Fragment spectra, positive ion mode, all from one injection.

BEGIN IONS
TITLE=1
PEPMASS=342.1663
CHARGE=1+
95.0602 37
110.0711 870 C5H8N3+
124.0830 22
143.1065 28
152.0432 24
156.0766 999 C6H10N3O2+
221.9342 23
296.1984 41
305.2455 30
342.1650 47 C15H24N3O6+ precursor
END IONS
Best ion formula, uncertain: C15H24N3O6+. A better scan would help confirm this. Confidence 0.70. Elutes at 65 s.

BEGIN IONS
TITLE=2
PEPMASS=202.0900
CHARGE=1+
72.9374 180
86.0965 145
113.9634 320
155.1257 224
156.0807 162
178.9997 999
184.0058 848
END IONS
By mass alone: 86.0965 C5H12N+. Formula: undetermined. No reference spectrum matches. Elutes at 65 s.

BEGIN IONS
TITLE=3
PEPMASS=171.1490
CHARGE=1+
72.0446 639 C3H6NO+ (C6H13N lost)
83.0856 168 C6H11+ (C3H8N2O lost)
89.0709 828 C3H9N2O+ (C6H10 lost)
89.9398 122
107.9503 118
125.9609 162
130.9662 360
148.9769 652
154.1225 248 C9H16NO+ (NH3 lost)
171.1489 999 C9H19N2O+ precursor
END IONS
[M+H]+ of C9H18N2O; best candidate, uncertain: 3-Cyclohexyl-1,1-dimethylurea, CN(C)C(=O)NC1CCCCC1. Confidence 0.58. Elutes at 67 s.
Ranked candidates for C9H18N2O [M+H]+: 3-Cyclohexyl-1,1-dimethylurea, CN(C)C(=O)NC1CCCCC1: 0.58 | other: 0.42

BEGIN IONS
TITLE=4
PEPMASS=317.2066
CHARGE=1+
82.0653 108 C5H8N+
84.0808 999 C5H10N+
88.0215 351
128.0705 617 C6H10NO2+
130.0858 533 C6H12NO2+
148.0753 125 C9H10NO+
203.1023 292 C8H15N2O4+
228.1580 163
235.0904 175
317.2078 169 C15H29N2O5+ precursor
END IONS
C15H29N2O5+; most likely C15H28N2O5 as [M+H]+. No structure assigned. Likely class: Carboxylic acids and derivatives. Confidence 0.84. Elutes at 67 s.

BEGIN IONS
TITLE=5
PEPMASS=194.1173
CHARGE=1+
58.0655 187 C3H8N+
105.0696 16
107.0491 21
135.0438 617 C8H7O2+ (C3H9N lost)
136.0472 43
153.0543 11
194.1172 999 C11H16NO2+ precursor
END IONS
[M]+ of C11H16NO2; a weak lead is (4-carboxyphenyl)methyl-trimethylazanium, C[N+](C)(C)Cc1ccc(C(=O)O)cc1 or something close to it. Confidence 0.52. Elutes at 68 s.
Ranked candidates for C11H16NO2 [M]+: (4-carboxyphenyl)methyl-trimethylazanium, C[N+](C)(C)Cc1ccc(C(=O)O)cc1: 0.50 | (3-carboxyphenyl)methyl-trimethylazanium, C[N+](C)(C)Cc1cccc(C(=O)O)c1: 0.06 | other: 0.44

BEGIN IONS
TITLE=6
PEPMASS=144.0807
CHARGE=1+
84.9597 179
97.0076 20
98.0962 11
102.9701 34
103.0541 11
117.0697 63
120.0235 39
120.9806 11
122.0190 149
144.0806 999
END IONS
Best ion formula, uncertain: C10H10N+. Another ion of the same compound would help confirm this. Elutes at 72 s.

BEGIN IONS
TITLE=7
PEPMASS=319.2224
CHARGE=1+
53.0676 56
84.0808 999 C5H10N+
85.0840 77
130.0860 708 C6H12NO2+
236.9603 61
243.9513 63
259.2026 89
304.9488 65
319.2212 710 C15H31N2O5+ precursor
END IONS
C15H31N2O5+; most likely C15H30N2O5 as [M+H]+. No structure assigned. Likely class: Carboxylic acids and derivatives. Confidence 0.89. Elutes at 73 s.
Ranked candidates for C15H30N2O5 [M+H]+: Pegvaliase, COCCOCCCCCC(=O)NCCCCC(N)C(=O)O: 0.35 | other: 0.65

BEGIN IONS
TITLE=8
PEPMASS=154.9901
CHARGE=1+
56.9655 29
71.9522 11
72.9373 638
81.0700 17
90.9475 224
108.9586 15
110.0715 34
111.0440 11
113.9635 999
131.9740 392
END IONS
Reads as inorganic or metal-containing ion. Confidence 0.80. Elutes at 74 s.

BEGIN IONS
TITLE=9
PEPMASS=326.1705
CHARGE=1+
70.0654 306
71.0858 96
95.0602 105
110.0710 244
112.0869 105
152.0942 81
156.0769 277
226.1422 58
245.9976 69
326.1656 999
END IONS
Tentative formulas, best first: C15H24N3O5+ (score 0.82, explains 79%). If right, neutral C15H23N3O5, [M+H]+. Assuming C15H24N3O5+: fragments: 156.0769 C6H10N3O2+, 112.0869 C5H10N3+, 110.0710 C5H8N3+, 95.0602 C5H7N2+, 71.0858 C5H11+, 70.0654 C4H8N+. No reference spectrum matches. Elutes at 75 s.

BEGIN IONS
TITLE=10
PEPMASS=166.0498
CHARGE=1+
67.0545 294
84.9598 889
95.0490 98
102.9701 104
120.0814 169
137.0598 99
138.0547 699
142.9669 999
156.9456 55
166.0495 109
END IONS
Best ion formula, uncertain: C8H8NO3+. The call may need more than this one scan. Much of the strong signal is not assigned to this ion. Elutes at 76 s.

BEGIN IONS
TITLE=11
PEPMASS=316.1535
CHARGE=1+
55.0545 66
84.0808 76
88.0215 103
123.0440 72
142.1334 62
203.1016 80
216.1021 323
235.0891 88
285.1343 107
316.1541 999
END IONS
C18H22NO4+; most likely C18H21NO4 as [M+H]+. No structure assigned. Elutes at 76 s.

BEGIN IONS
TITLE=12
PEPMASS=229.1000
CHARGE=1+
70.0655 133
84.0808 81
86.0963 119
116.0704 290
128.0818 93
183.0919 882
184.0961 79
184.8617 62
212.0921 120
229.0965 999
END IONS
By mass alone: 116.0704 C5H10NO2+, 86.0963 C5H12N+, 84.0808 C5H10N+, 70.0655 C4H8N+. Possible markers: 70.0655 (proline immonium). Formula: undetermined. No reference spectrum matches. Elutes at 76 s.

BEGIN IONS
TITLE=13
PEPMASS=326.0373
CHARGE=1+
70.0653 342 C4H8N+
110.0711 254 C5H8N3+
112.0870 129
156.0765 138
233.0355 415 C9H7N5OS+•
247.1185 436
260.0233 269 C10H6N5O2S+ (CH6OS lost)
261.0319 437 C10H7N5O2S+•
308.0259 869 C11H10N5O2S2+ (H2O lost)
326.0373 999 C11H12N5O3S2+ precursor
END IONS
[M+H]+ of C11H11N5O3S2, probably Urothion, CSc1c(C(O)CO)sc2nc3nc(N)[nH]c(=O)c3nc12. Confidence 0.74. Elutes at 82 s.
Ranked candidates for C11H11N5O3S2 [M+H]+: Urothion, CSc1c(C(O)CO)sc2nc3nc(N)[nH]c(=O)c3nc12: 0.74 | other: 0.26

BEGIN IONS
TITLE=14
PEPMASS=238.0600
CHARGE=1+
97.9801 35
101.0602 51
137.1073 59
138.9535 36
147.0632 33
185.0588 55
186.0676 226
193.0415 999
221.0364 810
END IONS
By mass alone: 101.0602 C5H9O2+. Formula: undetermined. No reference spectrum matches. Elutes at 82 s.

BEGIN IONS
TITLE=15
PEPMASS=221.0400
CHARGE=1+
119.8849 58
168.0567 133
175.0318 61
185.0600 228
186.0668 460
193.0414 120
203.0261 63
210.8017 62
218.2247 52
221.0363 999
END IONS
Likely calcium adduct ion: CaC11H14Cl+. Confidence 0.57. Elutes at 83 s.

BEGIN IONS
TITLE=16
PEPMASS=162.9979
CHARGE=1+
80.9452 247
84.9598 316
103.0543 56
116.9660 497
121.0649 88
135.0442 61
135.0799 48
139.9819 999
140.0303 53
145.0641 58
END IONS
Reads as inorganic or metal-containing ion. Confidence 0.80. Elutes at 84 s.

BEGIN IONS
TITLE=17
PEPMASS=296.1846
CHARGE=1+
101.0599 70 C5H9O2+
120.0803 70 C8H10N+
121.0839 38
136.0757 200 C8H10NO+
165.1157 40
191.1184 65
196.1324 301 C11H18NO2+
208.0602 40
232.9267 47
296.1844 999 C16H26NO4+ precursor
END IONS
C16H26NO4+; most likely C16H25NO4 as [M+H]+. No structure assigned. A better scan would help confirm this. Confidence 0.74. Elutes at 85 s.

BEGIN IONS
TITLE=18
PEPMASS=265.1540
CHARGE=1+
66.9453 32
70.0652 55 C4H8N+
77.9841 34
78.9255 34
120.0806 999 C8H10N+
122.0710 92
191.0049 39
265.1555 220 C14H21N2O3+ precursor
END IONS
[M+H]+ of C14H20N2O3; probably Phenylalanylvaline, CC(C)C(NC(=O)C(N)Cc1ccccc1)C(=O)O or a near isomer. Likely class: Carboxylic acids and derivatives. Confidence 0.75. Elutes at 86 s.
Ranked candidates for C14H20N2O3 [M+H]+: Phenylalanylvaline, CC(C)C(NC(=O)C(N)Cc1ccccc1)C(=O)O: 0.75 | other: 0.25

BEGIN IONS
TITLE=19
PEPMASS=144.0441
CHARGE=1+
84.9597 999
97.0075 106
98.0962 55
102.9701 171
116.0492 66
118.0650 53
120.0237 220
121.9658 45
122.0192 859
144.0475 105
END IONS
Best ion formula, uncertain: C9H6NO+. A better scan would help confirm this. Much of the strong signal is not assigned to this ion. Elutes at 90 s.

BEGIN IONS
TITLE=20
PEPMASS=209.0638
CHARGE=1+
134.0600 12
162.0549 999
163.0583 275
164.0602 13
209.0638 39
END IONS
C10H10NO4+; most likely C10H9NO4 as [M+H]+. No structure assigned. The selected precursor is its M+1 isotope peak. Confidence 0.85. Elutes at 91 s.

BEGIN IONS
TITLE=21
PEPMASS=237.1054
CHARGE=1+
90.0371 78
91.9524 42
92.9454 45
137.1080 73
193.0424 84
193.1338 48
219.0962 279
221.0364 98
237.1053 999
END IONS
Best ion formula, uncertain: C12H17N2OS+. A better scan would help confirm this. Elutes at 92 s.

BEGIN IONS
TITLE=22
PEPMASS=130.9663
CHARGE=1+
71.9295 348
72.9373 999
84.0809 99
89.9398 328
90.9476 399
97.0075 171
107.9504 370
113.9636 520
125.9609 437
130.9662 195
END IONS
Reads as inorganic or metal-containing ion. Confidence 0.80. Elutes at 94 s.

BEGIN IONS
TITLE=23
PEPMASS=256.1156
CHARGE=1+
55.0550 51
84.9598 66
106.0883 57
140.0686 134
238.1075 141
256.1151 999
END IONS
The ion is C10H19NNaO5+. Another ion of the same compound would help confirm this. Elutes at 95 s.

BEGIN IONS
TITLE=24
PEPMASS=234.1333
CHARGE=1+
72.0446 56 C3H6NO+
85.0650 47 C5H9O+
88.0393 110 C3H6NO2+
104.0705 999 C4H10NO2+
124.0757 49 C7H10NO+
130.0500 57 C5H8NO3+
184.0968 66 C9H14NO3+ (CH6O2 lost)
202.1069 100 C9H16NO4+ (CH4O lost)
216.1232 117 C10H18NO4+ (H2O lost)
234.1313 72 C10H20NO5+ precursor
END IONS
[M+H]+ of C10H19NO5; best candidate, uncertain: Methyl pantothenate, COC(=O)CCNC(=O)C(O)C(C)(C)CO. Likely class: Carboxylic acids and derivatives. Confidence 0.65. Elutes at 97 s.
Ranked candidates for C10H19NO5 [M+H]+: Methyl pantothenate, COC(=O)CCNC(=O)C(O)C(C)(C)CO: 0.65 | other: 0.35

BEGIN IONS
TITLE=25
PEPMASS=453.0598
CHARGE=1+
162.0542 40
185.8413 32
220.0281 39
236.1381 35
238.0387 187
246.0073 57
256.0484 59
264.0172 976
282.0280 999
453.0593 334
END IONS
Tentative formulas, best first: C18H17N2O10S+ (score 0.34, explains 70%). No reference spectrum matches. Elutes at 97 s.

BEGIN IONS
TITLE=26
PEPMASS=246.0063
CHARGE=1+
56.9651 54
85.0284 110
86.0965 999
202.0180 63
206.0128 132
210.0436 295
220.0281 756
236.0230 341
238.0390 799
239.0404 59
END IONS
By mass alone: 85.0284 C4H5O2+. Formula: undetermined. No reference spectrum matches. Elutes at 97 s.

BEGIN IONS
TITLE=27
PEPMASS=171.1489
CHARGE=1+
55.0548 60 C4H7+
72.0446 741 C3H6NO+ (C6H13N lost)
83.0855 127 C6H11+ (C3H8N2O lost)
89.0709 999 C3H9N2O+ (C6H10 lost)
89.9398 246
107.9506 87
125.9610 126
130.9664 432
148.9770 819
171.1492 974 C9H19N2O+ precursor
END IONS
[M+H]+ of C9H18N2O; best candidate, uncertain: 3-Cyclohexyl-1,1-dimethylurea, CN(C)C(=O)NC1CCCCC1. Confidence 0.60. Elutes at 97 s.
Ranked candidates for C9H18N2O [M+H]+: 3-Cyclohexyl-1,1-dimethylurea, CN(C)C(=O)NC1CCCCC1: 0.60 | other: 0.40

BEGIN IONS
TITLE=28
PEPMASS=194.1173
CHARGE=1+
58.0656 196 C3H8N+
107.0491 15
135.0439 680 C8H7O2+ (C3H9N lost)
136.0468 10
149.8977 9
194.1174 999 C11H16NO2+ precursor
END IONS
C11H16NO2+; most likely C11H16NO2 as [M]+. No structure assigned. Confidence 0.88. Elutes at 98 s.
Ranked candidates for C11H16NO2 [M]+: (4-carboxyphenyl)methyl-trimethylazanium, C[N+](C)(C)Cc1ccc(C(=O)O)cc1: 0.50 | (3-carboxyphenyl)methyl-trimethylazanium, C[N+](C)(C)Cc1cccc(C(=O)O)c1: 0.06 | other: 0.44

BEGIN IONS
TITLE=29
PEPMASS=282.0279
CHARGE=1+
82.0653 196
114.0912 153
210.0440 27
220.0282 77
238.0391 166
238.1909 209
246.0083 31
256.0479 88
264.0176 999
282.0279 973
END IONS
Neutral losses: H2O to 264.0176, CO2 to 238.0391. By mass alone: 114.0912 C6H12NO+, 82.0653 C5H8N+. Tentative formulas, best first: C10H14Cl2NO4+ (score 0.25, explains 70%). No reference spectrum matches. Elutes at 100 s.

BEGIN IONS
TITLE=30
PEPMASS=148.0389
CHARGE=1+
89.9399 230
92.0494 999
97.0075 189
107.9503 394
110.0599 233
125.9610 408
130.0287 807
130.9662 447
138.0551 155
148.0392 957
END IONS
The ion is C8H6NO2+. Elutes at 101 s.

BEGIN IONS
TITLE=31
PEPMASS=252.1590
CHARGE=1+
84.0810 23 C5H10N+
119.0550 20
190.1223 114 C12H16NO+ (C2H6O2 lost)
252.1591 999 C14H22NO3+ precursor
END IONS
Best ion formula, uncertain: C14H22NO3+. Confidence 0.75. Elutes at 106 s.

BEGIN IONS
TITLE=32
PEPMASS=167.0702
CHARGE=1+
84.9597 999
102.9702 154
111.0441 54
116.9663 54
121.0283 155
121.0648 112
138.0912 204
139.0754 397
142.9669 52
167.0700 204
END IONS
C9H11O3+; most likely C9H10O3 as [M+H]+. No structure assigned. Much of the strong signal is not assigned to this ion. Elutes at 106 s.

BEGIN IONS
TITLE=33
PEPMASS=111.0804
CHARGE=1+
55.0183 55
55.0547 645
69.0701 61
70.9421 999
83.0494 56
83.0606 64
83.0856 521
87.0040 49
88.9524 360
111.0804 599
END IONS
The ion is C7H11O+. Elutes at 107 s.

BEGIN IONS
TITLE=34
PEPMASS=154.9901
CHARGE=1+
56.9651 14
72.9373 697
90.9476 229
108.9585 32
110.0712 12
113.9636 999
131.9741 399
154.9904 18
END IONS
Reads as inorganic or metal-containing ion. Confidence 0.80. Elutes at 110 s.

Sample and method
Source: Mus musculus
Instrument: Q Exactive
Latitude and longitude as deposited: 42.06 N, 87.67 W
Time: surgery
Treatment: BBS (control)
Sleep: ad libitum
Extract: methanol-water (1:1)
Strain: C57BL/6N
Material: stool
Method: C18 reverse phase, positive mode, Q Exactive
Title: ONR Primary - Stool
Keywords: sleep, GNPS, ONR, Stool, Metabolomics
Accession: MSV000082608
